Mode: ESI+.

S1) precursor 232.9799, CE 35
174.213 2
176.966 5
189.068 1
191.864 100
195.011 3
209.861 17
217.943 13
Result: Reads as inorganic or metal-containing ion. This scan alone may not settle the call. (p = 0.78). Retention 19.3 min.

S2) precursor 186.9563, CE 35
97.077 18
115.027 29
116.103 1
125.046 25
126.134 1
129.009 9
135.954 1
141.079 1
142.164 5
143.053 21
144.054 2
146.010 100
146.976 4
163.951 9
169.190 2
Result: Reads as inorganic or metal-containing ion. This scan alone may not settle the call. (p = 0.78). Retention 19.4 min.

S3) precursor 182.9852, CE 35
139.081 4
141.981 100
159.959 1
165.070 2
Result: Reads as inorganic or metal-containing ion. (p = 0.65). Retention 19.4 min.

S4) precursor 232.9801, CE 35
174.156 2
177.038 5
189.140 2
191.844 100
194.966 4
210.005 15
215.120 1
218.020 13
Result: Reads as inorganic or metal-containing ion. This scan alone may not settle the call. (p = 0.78). Retention 19.4 min.

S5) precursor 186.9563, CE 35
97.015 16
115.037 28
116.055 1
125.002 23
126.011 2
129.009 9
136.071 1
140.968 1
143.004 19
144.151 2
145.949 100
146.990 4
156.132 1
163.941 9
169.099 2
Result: Reads as inorganic or metal-containing ion. This scan alone may not settle the call. (p = 0.78). Retention 19.4 min.

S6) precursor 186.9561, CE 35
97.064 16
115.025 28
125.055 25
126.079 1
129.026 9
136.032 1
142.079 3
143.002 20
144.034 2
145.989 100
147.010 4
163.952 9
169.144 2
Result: Reads as inorganic or metal-containing ion. This scan alone may not settle the call. (p = 0.78). Retention 19.4 min.

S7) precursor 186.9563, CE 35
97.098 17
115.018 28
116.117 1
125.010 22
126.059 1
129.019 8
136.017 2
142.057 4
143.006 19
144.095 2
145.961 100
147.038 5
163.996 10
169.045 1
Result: Reads as inorganic or metal-containing ion. This scan alone may not settle the call. (p = 0.78). Retention 19.5 min.

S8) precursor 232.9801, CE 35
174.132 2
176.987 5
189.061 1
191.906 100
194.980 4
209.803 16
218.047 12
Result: Reads as inorganic or metal-containing ion. (p = 0.65). Retention 19.5 min.

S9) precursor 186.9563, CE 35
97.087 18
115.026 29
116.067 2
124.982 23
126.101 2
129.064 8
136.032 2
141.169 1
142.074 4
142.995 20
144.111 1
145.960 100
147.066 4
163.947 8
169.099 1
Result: Reads as inorganic or metal-containing ion. This scan alone may not settle the call. (p = 0.78). Retention 19.5 min.

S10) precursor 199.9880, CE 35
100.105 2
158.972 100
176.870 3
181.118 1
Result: Reads as inorganic or metal-containing ion. (p = 0.65). Retention 19.5 min.

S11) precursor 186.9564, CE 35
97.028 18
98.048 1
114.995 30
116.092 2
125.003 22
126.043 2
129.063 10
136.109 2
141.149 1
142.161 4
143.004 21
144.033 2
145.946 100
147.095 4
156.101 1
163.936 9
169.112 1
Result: Reads as inorganic or metal-containing ion. This scan alone may not settle the call. (p = 0.78). Retention 19.6 min.

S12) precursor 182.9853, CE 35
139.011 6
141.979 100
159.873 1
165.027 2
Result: Reads as inorganic or metal-containing ion. (p = 0.65). Retention 19.6 min.

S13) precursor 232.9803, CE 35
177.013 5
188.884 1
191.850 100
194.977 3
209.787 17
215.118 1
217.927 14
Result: Reads as inorganic or metal-containing ion. (p = 0.80). Retention 19.6 min.

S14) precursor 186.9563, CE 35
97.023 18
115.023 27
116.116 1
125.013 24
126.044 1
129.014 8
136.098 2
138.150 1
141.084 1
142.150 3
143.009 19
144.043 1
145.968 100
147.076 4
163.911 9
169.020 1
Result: Reads as inorganic or metal-containing ion. This scan alone may not settle the call. (p = 0.78). Retention 19.6 min.

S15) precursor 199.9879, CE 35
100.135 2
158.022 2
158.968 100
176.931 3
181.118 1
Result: Reads as inorganic or metal-containing ion. (p = 0.65). Retention 19.6 min.

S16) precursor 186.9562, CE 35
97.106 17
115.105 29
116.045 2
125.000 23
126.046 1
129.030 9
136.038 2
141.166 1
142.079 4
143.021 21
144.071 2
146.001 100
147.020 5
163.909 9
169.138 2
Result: Reads as inorganic or metal-containing ion. This scan alone may not settle the call. (p = 0.78). Retention 19.6 min.

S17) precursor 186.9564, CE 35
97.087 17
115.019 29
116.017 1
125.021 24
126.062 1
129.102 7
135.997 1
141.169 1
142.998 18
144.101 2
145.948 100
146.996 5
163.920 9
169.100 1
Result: Reads as inorganic or metal-containing ion. This scan alone may not settle the call. (p = 0.78). Retention 19.7 min.

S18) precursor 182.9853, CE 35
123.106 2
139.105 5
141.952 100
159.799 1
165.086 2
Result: Reads as inorganic or metal-containing ion. (p = 0.65). Retention 19.7 min.

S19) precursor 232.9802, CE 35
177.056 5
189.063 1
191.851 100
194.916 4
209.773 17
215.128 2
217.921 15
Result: Reads as inorganic or metal-containing ion. This scan alone may not settle the call. (p = 0.78). Retention 19.7 min.

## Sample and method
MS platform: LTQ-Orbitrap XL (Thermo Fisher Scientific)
Sample metadata: blank or medium control
Project: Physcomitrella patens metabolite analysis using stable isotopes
